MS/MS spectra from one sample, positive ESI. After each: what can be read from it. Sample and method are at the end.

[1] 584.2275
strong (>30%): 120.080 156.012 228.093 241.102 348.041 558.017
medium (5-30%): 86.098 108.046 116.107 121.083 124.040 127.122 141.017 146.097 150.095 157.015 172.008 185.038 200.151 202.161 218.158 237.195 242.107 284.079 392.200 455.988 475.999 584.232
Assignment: Small ions: 146.097 C10H12N+, 120.080 C8H10N+, 116.107 C6H14NO+. Observed at 4.1 min.

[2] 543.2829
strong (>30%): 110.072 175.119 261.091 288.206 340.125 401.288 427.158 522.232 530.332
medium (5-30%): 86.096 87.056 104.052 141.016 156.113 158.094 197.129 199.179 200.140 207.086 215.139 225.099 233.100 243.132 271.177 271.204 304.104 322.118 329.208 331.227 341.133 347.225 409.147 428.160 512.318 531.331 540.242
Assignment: Small ions: 156.113 C7H14N3O+, 87.056 C3H7N2O+, 86.096 C5H12N+. Observed at 4.6 min.

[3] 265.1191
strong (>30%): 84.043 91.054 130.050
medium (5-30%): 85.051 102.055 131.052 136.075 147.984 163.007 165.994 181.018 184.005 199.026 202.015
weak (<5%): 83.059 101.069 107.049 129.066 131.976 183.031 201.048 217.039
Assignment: [M+H]+ of C13H16N2O4, probably Phenylacetylglutamine, NC(=O)CCC(NC(=O)Cc1ccccc1)C(=O)O. Likely class: Carboxylic acids and derivatives. This scan alone may not settle the call. Observed at 2.6 min.
Ranked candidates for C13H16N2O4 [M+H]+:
  0.89 Phenylacetylglutamine, NC(=O)CCC(NC(=O)Cc1ccccc1)C(=O)O
  0.11 other
Assigned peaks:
  m/z 91.054 C7H7+ benzyl/tropylium
  m/z 102.055 C4H8NO2+
  m/z 129.066 C5H9N2O2+
  m/z 130.050 C5H8NO3+ (*C(CCC(N)=O)C(=O)O)
  m/z 136.075 C8H10NO+ (*NC(=O)Cc1ccccc1)

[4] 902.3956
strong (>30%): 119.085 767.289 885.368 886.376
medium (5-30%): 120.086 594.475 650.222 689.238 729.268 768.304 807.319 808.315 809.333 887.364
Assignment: Losses from the precursor: NH3 to 885.368. Small ions: 119.085 C9H11+. Observed at 9.6 min.

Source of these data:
Organism: Homo sapiens
Instrument: maXis
Clinical group: AIDS
Method: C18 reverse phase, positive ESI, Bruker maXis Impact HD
Material: blood plasma
Extract: ethanol-water (9:1)
Project: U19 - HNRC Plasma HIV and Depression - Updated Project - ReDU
Tags: HNRC, Plasma, HIV, Depression
